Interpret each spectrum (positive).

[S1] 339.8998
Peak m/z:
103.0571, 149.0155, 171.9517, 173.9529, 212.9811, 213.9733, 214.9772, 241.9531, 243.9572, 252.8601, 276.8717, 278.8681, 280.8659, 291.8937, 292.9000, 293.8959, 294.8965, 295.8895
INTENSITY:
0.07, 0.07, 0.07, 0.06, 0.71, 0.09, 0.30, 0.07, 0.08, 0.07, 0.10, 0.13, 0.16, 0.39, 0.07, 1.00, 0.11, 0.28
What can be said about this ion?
Reads as inorganic or metal-containing ion. Confidence 0.80. Observed at 80 s.

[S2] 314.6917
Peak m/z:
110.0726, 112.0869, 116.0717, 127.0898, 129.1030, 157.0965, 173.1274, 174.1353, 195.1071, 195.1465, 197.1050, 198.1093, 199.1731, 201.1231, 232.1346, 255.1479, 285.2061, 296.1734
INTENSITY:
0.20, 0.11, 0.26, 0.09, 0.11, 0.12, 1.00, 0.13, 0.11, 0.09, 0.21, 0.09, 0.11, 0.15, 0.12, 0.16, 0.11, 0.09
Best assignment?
Small ions: 112.0869 C5H10N3+. Observed at 136 s.

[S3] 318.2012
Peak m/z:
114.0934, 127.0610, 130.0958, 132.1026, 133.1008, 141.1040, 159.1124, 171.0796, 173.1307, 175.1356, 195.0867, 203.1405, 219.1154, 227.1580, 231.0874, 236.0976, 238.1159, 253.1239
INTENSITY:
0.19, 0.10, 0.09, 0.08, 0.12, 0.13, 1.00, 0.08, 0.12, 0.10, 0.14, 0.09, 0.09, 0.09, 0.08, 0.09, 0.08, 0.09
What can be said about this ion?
Small ions: 133.1008 C10H13+, 132.1026 C6H14NO2+. Observed at 138 s.

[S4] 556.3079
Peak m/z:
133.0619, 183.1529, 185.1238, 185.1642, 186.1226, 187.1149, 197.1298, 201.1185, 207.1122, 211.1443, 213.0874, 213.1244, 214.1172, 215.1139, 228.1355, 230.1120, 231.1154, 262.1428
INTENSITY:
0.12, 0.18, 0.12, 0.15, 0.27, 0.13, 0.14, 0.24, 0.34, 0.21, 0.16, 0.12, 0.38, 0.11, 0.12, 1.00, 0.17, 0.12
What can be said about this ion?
No confident match or formula. Observed at 160 s.

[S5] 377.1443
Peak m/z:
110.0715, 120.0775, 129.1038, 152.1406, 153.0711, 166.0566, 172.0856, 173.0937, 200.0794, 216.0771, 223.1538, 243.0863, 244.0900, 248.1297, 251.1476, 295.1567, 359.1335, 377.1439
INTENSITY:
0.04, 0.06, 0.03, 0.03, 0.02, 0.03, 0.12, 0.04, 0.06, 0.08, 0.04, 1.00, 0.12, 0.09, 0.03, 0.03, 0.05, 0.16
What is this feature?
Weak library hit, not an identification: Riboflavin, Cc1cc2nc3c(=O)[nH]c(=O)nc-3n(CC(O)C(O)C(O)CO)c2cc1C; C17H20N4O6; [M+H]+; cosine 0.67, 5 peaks. Observed at 161 s.

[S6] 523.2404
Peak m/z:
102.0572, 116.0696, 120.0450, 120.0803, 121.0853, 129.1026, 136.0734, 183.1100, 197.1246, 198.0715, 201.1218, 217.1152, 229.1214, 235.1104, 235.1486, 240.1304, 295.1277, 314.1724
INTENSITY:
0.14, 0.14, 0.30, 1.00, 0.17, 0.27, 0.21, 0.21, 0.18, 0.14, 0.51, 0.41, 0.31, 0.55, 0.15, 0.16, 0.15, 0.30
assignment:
-, -, C7H6NO+, C8H10N+, -, C6H13N2O+, -, -, C5H17N4O4+, C4H12N3O6+, -, -, C13H15N3O+•, C15H13N3+•, C18H19+, -, -, -
Annotation?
Ion formula probably C24H35N4O9+. This spectrum alone may not be enough to confirm it. Confidence 0.77. Observed at 176 s.
Structure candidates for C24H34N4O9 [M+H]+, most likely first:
CC(C)C(NC(=O)C(CCC(=O)O)NC(=O)C(Cc1ccccc1)NC(=O)C(N)CCC(=O)O)C(=O)O (in silico), p=0.16
not listed, p=0.84

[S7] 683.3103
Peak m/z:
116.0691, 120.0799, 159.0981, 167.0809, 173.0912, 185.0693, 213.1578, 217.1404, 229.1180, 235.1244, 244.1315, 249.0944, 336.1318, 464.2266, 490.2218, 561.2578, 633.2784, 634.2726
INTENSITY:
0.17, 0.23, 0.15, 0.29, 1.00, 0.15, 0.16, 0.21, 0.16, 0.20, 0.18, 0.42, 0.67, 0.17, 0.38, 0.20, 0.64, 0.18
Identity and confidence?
Unknown. Observed at 193 s.

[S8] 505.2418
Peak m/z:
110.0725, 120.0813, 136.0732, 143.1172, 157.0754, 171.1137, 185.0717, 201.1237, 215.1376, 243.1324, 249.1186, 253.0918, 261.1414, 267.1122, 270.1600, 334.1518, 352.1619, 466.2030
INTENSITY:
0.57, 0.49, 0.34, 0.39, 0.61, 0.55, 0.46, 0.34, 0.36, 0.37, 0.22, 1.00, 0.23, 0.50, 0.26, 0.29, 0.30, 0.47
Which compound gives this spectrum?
Small ions: 120.0813 C8H10N+. Observed at 202 s.

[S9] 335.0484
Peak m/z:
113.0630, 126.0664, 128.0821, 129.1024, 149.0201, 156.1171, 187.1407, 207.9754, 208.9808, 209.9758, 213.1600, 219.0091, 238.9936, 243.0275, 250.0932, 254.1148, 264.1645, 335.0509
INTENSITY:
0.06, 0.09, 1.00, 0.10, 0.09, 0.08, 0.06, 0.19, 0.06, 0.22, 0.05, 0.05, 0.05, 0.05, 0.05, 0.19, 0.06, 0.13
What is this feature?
Small ions: 129.1024 C6H13N2O+, 128.0821 C5H10N3O+, 126.0664 C5H8N3O+. Observed at 211 s.

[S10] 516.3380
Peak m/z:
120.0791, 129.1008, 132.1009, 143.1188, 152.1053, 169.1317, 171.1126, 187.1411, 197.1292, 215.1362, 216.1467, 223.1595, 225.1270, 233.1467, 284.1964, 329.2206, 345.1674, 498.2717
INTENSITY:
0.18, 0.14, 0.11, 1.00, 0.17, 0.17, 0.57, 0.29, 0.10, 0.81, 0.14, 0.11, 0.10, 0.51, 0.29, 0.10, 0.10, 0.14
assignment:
-, -, -, C7H15N2O+, C7H12N4+•, -, C8H15N2O2+, -, C10H17N2O2+, -, -, -, C16H17O+, -, C14H26N3O3+, -, -, -
Annotation?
Likely formula C24H45N5O7 ([M+H]+, ion C24H46N5O7+). Class: Carboxylic acids and derivatives. A better scan would help confirm this. Confidence 0.85. Observed at 216 s.

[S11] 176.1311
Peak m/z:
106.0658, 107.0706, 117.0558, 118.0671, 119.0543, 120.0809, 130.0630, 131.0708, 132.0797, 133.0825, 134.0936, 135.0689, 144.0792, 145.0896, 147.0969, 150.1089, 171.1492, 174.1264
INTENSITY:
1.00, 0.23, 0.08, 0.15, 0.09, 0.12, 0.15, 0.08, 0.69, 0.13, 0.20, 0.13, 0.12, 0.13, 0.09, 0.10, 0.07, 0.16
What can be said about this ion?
Losses from the precursor: CH5N to 145.0896. Small ions: 120.0809 C8H10N+, 106.0658 C7H8N+. Observed at 221 s.

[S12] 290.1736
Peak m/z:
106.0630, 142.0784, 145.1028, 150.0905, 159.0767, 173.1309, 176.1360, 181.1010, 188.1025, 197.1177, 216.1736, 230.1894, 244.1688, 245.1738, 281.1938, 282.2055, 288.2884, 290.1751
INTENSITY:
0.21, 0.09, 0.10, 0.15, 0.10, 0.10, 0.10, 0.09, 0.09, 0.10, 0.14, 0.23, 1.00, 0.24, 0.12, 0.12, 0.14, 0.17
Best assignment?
Losses from the precursor: CH2O2 to 244.1688, C2H2O3 to 216.1736. Observed at 306 s.

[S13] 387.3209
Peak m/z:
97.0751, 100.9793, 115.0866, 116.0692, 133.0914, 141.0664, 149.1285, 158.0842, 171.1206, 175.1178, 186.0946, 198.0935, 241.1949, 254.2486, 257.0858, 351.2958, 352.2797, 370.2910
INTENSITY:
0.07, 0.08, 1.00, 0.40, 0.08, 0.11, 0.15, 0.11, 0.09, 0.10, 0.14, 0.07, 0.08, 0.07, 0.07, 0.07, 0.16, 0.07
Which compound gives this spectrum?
Small ions: 149.1285 C6H17N2O2+, 141.0664 C6H9N2O2+, 115.0866 C5H11N2O+. Observed at 319 s.

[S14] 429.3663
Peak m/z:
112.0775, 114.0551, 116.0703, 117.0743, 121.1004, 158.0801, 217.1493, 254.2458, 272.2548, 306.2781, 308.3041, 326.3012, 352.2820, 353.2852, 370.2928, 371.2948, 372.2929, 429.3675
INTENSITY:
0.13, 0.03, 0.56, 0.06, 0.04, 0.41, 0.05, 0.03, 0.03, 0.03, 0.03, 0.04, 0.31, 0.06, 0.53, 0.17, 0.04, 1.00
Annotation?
Losses from the precursor: C3H9N to 370.2928. Small ions: 116.0703 C5H10NO2+. Observed at 324 s.

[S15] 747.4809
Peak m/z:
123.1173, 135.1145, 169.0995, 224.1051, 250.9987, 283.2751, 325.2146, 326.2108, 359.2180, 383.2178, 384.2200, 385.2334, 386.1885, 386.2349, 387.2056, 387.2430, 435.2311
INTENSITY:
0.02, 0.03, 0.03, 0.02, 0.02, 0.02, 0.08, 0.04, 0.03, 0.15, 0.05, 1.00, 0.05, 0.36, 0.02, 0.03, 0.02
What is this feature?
Ion formula probably C44H68NaO8+. Observed at 338 s.

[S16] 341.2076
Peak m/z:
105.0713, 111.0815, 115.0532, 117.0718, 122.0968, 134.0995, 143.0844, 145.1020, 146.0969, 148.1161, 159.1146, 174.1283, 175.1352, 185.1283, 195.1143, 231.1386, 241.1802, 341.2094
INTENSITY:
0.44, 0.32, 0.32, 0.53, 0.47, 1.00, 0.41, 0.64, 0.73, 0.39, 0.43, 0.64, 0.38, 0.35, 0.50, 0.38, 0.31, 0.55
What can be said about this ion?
Small ions: 174.1283 C12H16N+, 146.0969 C10H12N+, 122.0968 C8H12N+. Observed at 357 s.

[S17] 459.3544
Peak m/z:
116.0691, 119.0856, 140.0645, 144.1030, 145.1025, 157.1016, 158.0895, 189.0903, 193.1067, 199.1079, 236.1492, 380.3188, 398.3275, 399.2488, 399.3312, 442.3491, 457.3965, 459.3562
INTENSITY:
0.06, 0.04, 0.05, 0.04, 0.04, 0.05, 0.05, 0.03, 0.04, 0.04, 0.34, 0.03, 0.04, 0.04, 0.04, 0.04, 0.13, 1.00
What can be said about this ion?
Small ions: 157.1016 C12H13+, 119.0856 C9H11+. Observed at 364 s.

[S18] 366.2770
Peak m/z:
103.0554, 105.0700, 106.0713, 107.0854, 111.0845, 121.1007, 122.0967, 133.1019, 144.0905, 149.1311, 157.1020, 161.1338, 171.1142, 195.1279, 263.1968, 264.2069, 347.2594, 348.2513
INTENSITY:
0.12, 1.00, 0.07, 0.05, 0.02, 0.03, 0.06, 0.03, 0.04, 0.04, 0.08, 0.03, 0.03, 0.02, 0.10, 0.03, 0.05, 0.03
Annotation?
Small ions: 122.0967 C8H12N+, 107.0854 C8H11+, 105.0700 C8H9+. Tentative formulas, best first: C18H41NO4P+, score 0.36. Observed at 426 s.

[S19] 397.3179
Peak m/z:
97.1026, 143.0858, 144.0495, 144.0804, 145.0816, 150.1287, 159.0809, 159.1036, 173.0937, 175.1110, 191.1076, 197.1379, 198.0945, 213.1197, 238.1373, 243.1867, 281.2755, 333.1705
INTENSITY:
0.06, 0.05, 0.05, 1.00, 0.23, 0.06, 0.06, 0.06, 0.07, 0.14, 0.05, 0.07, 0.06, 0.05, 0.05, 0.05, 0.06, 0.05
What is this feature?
Small ions: 144.0804 C10H10N+, 143.0858 C11H11+. Observed at 450 s.

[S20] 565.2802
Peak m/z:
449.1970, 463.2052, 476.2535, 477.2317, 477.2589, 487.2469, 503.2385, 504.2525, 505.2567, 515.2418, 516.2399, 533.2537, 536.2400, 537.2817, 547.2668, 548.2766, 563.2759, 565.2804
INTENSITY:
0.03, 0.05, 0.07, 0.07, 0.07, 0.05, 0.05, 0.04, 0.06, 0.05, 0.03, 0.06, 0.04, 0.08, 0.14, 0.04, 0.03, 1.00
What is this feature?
Ion formula probably C33H41O8+. Observed at 477 s.

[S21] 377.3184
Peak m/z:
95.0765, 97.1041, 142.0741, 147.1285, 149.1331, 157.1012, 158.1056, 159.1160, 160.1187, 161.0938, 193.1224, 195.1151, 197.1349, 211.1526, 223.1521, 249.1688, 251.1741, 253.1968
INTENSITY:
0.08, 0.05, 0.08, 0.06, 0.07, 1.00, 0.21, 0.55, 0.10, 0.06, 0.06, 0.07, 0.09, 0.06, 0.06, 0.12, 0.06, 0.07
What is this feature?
Small ions: 157.1012 C12H13+, 149.1331 C11H17+. Observed at 481 s.

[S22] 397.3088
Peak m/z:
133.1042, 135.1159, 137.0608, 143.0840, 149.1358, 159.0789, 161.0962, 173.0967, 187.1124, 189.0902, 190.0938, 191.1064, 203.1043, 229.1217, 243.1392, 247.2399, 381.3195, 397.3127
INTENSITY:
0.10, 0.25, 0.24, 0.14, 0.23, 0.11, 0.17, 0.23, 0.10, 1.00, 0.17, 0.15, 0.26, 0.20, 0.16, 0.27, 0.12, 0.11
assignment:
-, -, C8H9O2+, -, -, -, C11H13O+, C12H13O+, C13H15O+, C12H13O2+, -, C12H15O2+, -, C15H17O2+, -, -, -, C27H41O2+ precursor
Identity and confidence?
Ion formula probably C27H41O2+. A better scan would help confirm this. Confidence 0.83. Observed at 492 s.

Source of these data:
Source given for the study: Coral
Mass spectrometer: Q Exactive
Study: Coral Organelles
MassIVE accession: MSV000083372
